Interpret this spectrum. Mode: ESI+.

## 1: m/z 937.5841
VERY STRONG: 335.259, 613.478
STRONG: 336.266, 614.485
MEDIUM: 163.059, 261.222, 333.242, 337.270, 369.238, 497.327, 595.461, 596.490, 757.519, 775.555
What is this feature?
Losses from the precursor: C6H12O6 to 757.519, C12H20O10 to 613.478. Eluted at 11.2 min.

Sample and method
Source: Citrus sinensis
Instrument: maXis 4G
Preparation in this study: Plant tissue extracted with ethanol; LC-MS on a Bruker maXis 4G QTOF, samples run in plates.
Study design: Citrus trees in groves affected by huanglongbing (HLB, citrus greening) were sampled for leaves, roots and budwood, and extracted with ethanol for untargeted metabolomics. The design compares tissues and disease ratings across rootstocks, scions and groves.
Genotype: rootstock: Swingle
Health: Unclassified
Strain: Valencia
Hlb disease rating: 2.5
Material: Budwood
Project: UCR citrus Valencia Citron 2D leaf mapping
